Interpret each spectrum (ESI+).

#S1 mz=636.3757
w [≤ 5 %] at m/z 147.102 [C7H15O3+].
m [5–25 %] at m/z 59.050 [C3H7O+] / 73.029 [C3H5O2+] / 103.075 [C5H11O2+] / 117.055 [C5H9O3+] / 131.070 [C6H11O3+] / 175.097 [C8H15O4+] / 177.112 [C8H17O4+].
s [> 25 %] at m/z 87.044 [C4H7O2+] / 89.060 [C4H9O2+] / 133.086 [C6H13O3+].
Result: Ion C27H58NO15+, likely [M+NH4]+ of C27H54O15; structure open. A better scan would help confirm this. Confidence 0.78. Retention 2.4 min.
Candidates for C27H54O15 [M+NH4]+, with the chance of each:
  O=C(O)CCOCCOCCOCCOCCOCCOCCOCCOCCOCCOCCOCCOCCO 9%
  COC(=O)COCCOCCOCCOCCOCCOCCOCCOCCOCCOCCOCCOCCO 9%
  not listed 82%

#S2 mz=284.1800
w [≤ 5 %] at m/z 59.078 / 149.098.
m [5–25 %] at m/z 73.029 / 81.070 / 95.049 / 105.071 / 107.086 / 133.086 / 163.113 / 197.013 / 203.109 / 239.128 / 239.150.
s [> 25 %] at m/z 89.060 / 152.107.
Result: Fragments with one fitting formula: 163.113 C11H15O+, 152.107 C9H14NO+, 133.086 C6H13O3+, 107.086 C8H11+, 105.071 C8H9+, 89.060 C4H9O2+, 81.070 C6H9+, 73.029 C3H5O2+. Possible markers: 133.086 (polyethylene glycol unit), 89.060 (polyethylene glycol unit). Retention 2.6 min.

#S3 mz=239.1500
w [≤ 5 %] at m/z 109.064 / 113.060 / 113.078 / 113.097 / 119.087 / 121.065 / 153.091 [C9H13O2+ loss of CH10O4] / 203.109 / 222.056.
m [5–25 %] at m/z 73.029 [C3H5O2+] / 84.960 / 85.028 [C4H5O2+] / 95.086 [C7H11+] / 97.065 [C6H9O+] / 107.086 [C8H11+] / 123.081 [C8H11O+] / 125.097 [C8H13O+] / 137.096 [C9H13O+] / 163.076 / 179.106 / 195.122 [C8H19O5+ loss of C2H4O] / 197.118 / 221.119 / 221.154.
s [> 25 %] at m/z 89.060 [C4H9O2+ (piece *CCOCCO)] / 133.086 [C6H13O3+ (piece *CCOCCOCCO)].
Result: [M+H]+ of C10H22O6, probably pentaethylene glycol, OCCOCCOCCOCCOCCO. A better scan would help confirm this. Confidence 0.72. Retention 2.7 min.
Candidates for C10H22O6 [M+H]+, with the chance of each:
  pentaethylene glycol, OCCOCCOCCOCCOCCO 72%
  not listed 28%

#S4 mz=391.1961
w [≤ 5 %] at m/z 59.050 [C3H7O+] / 79.054 / 95.086 / 97.029 [C5H5O2+] / 119.086 / 150.027 / 155.071 [C8H11O3+] / 359.080.
m [5–25 %] at m/z 57.070 [C4H9+] / 71.086 [C5H11+] / 83.049 [C5H7O+] / 87.044 [C4H7O2+] / 101.060 [C5H9O2+] / 119.070 [C5H11O3+] / 167.035 [C8H7O4+].
s [> 25 %] at m/z 69.034 [C4H5O+] / 149.024 [C8H5O3+].
Result: Ion C18H31O9+, likely [M+H]+ of C18H30O9; structure open. Class: Carboxylic acids and derivatives. A better scan would help confirm this. Confidence 0.90. Retention 3.4 min.

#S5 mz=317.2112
w [≤ 5 %] at m/z 55.055 [C4H7+] / 69.070 [C5H9+] / 79.054 [C6H7+] / 83.086 [C6H11+] / 85.065 [C5H9O+] / 93.069 [C7H9+] / 95.086 [C7H11+] / 99.080 [C6H11O+] / 102.091 / 105.070 [C8H9+] / 107.086 [C8H11+] / 109.101 [C8H13+] / 133.102 [C10H13+] / 135.117 [C10H15+] / 137.132 [C10H17+] / 149.097 [C10H13O+] / 150.091 / 155.086 [C12H11+] / 159.081 [C11H11O+] / 161.097 / 163.075 [C10H11O2+] / 173.095 / 191.835 / 205.026 / 213.129 [C15H17O+] / 215.106 [C14H15O2+] / 257.153 [C17H21O2+ loss of C3H8O] / 257.189 [C18H25O+ loss of C2H4O2] / 261.089 / 299.165.
m [5–25 %] at m/z 57.070 [C4H9+] / 81.070 [C6H9+] / 121.101 [C9H13+] / 254.212.
s [> 25 %] at m/z 203.107 [C13H15O2+] / 317.211 [C20H29O3+ (precursor)].
Result: Ion C20H29O3+, likely [M+H]+ of C20H28O3; structure open. Confidence 0.84. Retention 3.5 min.

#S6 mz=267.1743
w [≤ 5 %] at m/z 55.018 [C3H3O+] / 55.055 [C4H7+] / 67.055 [C5H7+] / 69.070 [C5H9+] / 73.029 / 79.055 [C6H7+] / 81.070 [C6H9+] / 83.086 [C6H11+] / 85.101 [C6H13+] / 87.044 / 89.060 / 93.070 [C7H9+] / 95.049 [C6H7O+] / 95.086 [C7H11+] / 107.086 [C8H11+] / 109.101 [C8H13+] / 111.044 / 119.086 [C9H11+] / 123.080 [C8H11O+] / 147.117 [C11H15+] / 181.101 [C14H13+ loss of C5H10O] / 203.143 [C14H19O+ loss of C5H4] / 207.117 [C16H15+ loss of C3H8O] / 225.127 [C16H17O+ loss of C3H6] / 234.141 [C18H18+•] / 249.092 / 249.146 / 249.164 [C19H21+ loss of H2O].
m [5–25 %] at m/z 59.050 [C3H7O+] / 109.065 [C7H9O+] / 137.060 / 139.112 [C9H15O+] / 167.086 [C13H11+] / 209.133 [C16H17+ loss of C3H6O] / 249.185.
s [> 25 %] at m/z 267.175 [C19H23O+ (precursor)].
Result: The ion is C19H23O+. Confidence 0.96. Retention 3.6 min.

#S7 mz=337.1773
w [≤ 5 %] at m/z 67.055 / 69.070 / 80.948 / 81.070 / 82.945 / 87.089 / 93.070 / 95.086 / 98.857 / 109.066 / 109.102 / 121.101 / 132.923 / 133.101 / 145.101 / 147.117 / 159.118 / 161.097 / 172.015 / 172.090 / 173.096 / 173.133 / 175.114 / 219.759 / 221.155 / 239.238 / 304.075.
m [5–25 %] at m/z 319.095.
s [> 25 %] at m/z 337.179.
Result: Ion formula probably C20H26NaO3+. Retention 3.8 min.

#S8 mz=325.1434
m [5–25 %] at m/z 55.055 [C4H7+] / 57.070 [C4H9+] / 67.055 [C5H7+] / 69.070 [C5H9+] / 71.086 [C5H11+] / 79.054 [C6H7+] / 80.948 / 81.070 [C6H9+] / 91.054 [C7H7+] / 95.049 [C6H7O+] / 95.086 [C7H11+] / 105.070 [C8H9+] / 107.086 [C8H11+] / 109.101 [C8H13+] / 119.086 [C9H11+] / 121.065 [C8H9O+] / 121.102 [C9H13+] / 123.117 [C9H15+] / 125.096 [C8H13O+] / 129.070 [C10H9+] / 133.101 [C10H13+] / 135.117 [C10H15+] / 145.102 [C11H13+] / 147.117 [C11H15+] / 178.078 / 205.066 [C15H9O+] / 222.157 / 293.212.
s [> 25 %] at m/z 93.070 [C7H9+] / 167.085 [C13H11+] / 179.087 [C14H11+] / 195.081 [C14H11O+] / 223.075 [C15H11O2+] / 233.060 / 251.069 [C16H11O3+ loss of C4H10O] / 251.107 [C17H15O2+ loss of C3H6O2].
Result: Ion C20H21O4+, likely [M+H]+ of C20H20O4; structure open. Confidence 0.86. Retention 4.4 min.

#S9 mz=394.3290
m [5–25 %] at m/z 50.900 / 50.908 / 57.070 [C4H9+] / 69.070 [C5H9+] / 81.070 [C6H9+] / 95.086 [C7H11+] / 97.101 [C7H13+] / 103.087 / 107.085 [C8H11+] / 109.101 [C8H13+] / 123.118 [C9H15+] / 131.099 / 144.151 / 166.129 / 304.262 [C18H35NNaO+ loss of C4H10O2] / 353.170.
s [> 25 %] at m/z 394.330 [C22H45NNaO3+ (precursor)].
Result: Ion formula probably C22H45NNaO3+. This ion alone may not settle the call. Confidence 0.66. Retention 4.5 min.

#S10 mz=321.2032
w [≤ 5 %] at m/z 65.024 / 67.054 [C5H7+] / 69.070 [C5H9+] / 79.054 / 81.070 [C6H9+] / 93.070 [C7H9+] / 97.055 / 105.070 [C8H9+] / 107.070 / 107.085 [C8H11+] / 109.065 [C7H9O+] / 119.085 [C9H11+] / 123.117 [C9H15+] / 133.101 [C10H13+] / 135.081 / 135.117 [C10H15+] / 139.112 / 161.132 [C12H17+] / 193.949 / 205.159 [C14H21O+] / 234.869 / 257.225 / 275.237 / 302.147 / 303.230 / 305.269.
m [5–25 %] at m/z 57.070 [C4H9+] / 71.086 [C5H11+] / 85.101 [C6H13+] / 95.085 [C7H11+] / 109.101 [C8H13+] / 121.101 [C9H13+] / 133.086.
s [> 25 %] at m/z 89.060 / 151.097 [C6H15O4+] / 321.203 [C17H30NaO4+ (precursor)].
Result: Ion formula probably C17H30NaO4+. This ion alone may not settle the call. Confidence 0.74. Retention 4.7 min.

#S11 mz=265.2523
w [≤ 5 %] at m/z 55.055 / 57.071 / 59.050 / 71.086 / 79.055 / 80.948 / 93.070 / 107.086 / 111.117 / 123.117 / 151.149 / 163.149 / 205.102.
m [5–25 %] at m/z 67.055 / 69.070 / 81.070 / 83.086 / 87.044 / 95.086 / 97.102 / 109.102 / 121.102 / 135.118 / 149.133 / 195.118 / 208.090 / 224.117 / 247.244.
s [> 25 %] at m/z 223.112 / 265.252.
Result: The ion is C18H33O+. Retention 4.8 min.

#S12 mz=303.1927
w [≤ 5 %] at m/z 69.070 [C5H9+] / 95.085 [C7H11+] / 101.071 / 119.085 [C9H11+] / 131.086 [C10H11+] / 163.097 / 179.107 [C11H15O2+] / 248.754 / 264.756.
m [5–25 %] at m/z 91.054 [C7H7+] / 93.070 [C7H9+] / 174.135.
s [> 25 %] at m/z 165.091 [C10H13O2+] / 303.192 [C17H28NaO3+ (precursor)].
Result: Ion formula probably C17H28NaO3+. Confidence 0.64. Retention 4.9 min.

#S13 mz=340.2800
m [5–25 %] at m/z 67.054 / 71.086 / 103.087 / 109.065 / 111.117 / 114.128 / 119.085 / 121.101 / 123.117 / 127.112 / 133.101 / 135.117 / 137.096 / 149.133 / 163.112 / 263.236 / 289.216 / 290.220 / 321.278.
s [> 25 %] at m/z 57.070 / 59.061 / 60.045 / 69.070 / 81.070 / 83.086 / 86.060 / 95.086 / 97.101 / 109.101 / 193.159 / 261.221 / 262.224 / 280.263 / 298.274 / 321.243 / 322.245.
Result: Fragments with one fitting formula: 149.133 C11H17+, 135.117 C10H15+, 133.101 C10H13+, 123.117 C9H15+, 121.101 C9H13+, 119.085 C9H11+, 114.128 C7H16N+, 111.117 C8H15+, 109.101 C8H13+, 103.087 C4H11N2O+, 97.101 C7H13+, 95.086 C7H11+, 86.060 C4H8NO+, 83.086 C6H11+, 81.070 C6H9+, 71.086 C5H11+, 69.070 C5H9+, 67.054 C5H7+, 60.045 C2H6NO+, 59.061 C2H7N2+, 57.070 C4H9+. Retention 4.9 min.

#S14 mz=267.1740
w [≤ 5 %] at m/z 69.070 [C5H9+] / 80.948 / 81.070 / 83.086 / 90.977 / 95.085 [C7H11+] / 109.101 / 142.998 / 157.021 / 207.118 / 226.035 / 226.132.
m [5–25 %] at m/z 73.029 / 87.044 / 89.060 / 98.984 / 155.049 [C11H7O+] / 184.025 / 197.096 [C14H13O+ loss of C5H10].
s [> 25 %] at m/z 225.128 [C16H17O+ loss of C3H6] / 267.174 [C19H23O+ (precursor)].
Result: Ion formula probably C19H23O+. Confidence 0.73. Retention 5.0 min.

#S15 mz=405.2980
w [≤ 5 %] at m/z 51.969 / 64.978 / 67.055 [C5H7+] / 69.070 / 81.070 [C6H9+] / 83.086 / 95.086 [C7H11+] / 107.918 / 121.101 [C9H13+] / 123.117 / 128.115 / 133.101 / 151.111 [C10H15O+] / 339.095.
m [5–25 %] at m/z 57.070 [C4H9+] / 71.086 [C5H11+].
s [> 25 %] at m/z 109.101 [C8H13+] / 127.112 [C8H15O+] / 149.023 [C8H5O3+] / 405.297 [C25H41O4+ (precursor)].
Result: Ion formula probably C25H41O4+. A better scan would help confirm this. Confidence 0.87. Retention 5.3 min.

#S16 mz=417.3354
w [≤ 5 %] at m/z 68.094 / 77.112 / 85.102 [C6H13+] / 173.133 [C13H17+] / 217.123 [C14H17O2+] / 218.186 / 321.760 / 395.239.
m [5–25 %] at m/z 57.070 [C4H9+] / 69.070 [C5H9+] / 71.086 [C5H11+] / 80.948 / 81.070 [C6H9+] / 83.086 [C6H11+] / 109.102 [C8H13+] / 119.086 [C9H11+] / 135.117 [C10H15+] / 241.158 / 339.304 [C25H39+ loss of C2H6O3] / 357.315 [C25H41O+ loss of C2H4O2] / 378.872 / 399.326 [C27H43O2+ loss of H2O].
s [> 25 %] at m/z 417.338 [C27H45O3+ (precursor)].
Result: Ion C27H45O3+, likely [M+H]+ of C27H44O3; structure open. Class: Steroids and steroid derivatives. Confidence 0.87. Retention 5.5 min.
Candidates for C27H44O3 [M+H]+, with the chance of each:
  Secalciferol, C=C1CCC(O)CC1=CC=C1CCCC2(C)C1CCC2C(C)CCC(O)C(C)(C)O 38%
  CC(C)CCCC(C)C1CCC2C3=CC(=O)C4CC(O)C(O)CC4(C)C3CCC21C 10%
  DHCEO, CC(C)CCCC(C)C1CCC2C3=CC(=O)C4(O)CC(O)CCC4(C)C3CCC21C 8%
  not listed 44%

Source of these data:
Source given for the study: environmental samples
Mass spectrometer: Q Exactive
Study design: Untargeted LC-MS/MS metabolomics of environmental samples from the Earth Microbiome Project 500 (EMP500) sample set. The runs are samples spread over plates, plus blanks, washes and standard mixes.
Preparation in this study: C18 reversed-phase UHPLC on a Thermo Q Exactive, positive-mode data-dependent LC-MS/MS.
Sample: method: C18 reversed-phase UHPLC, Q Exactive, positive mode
Project: EMP 500 Metabolomics
Repository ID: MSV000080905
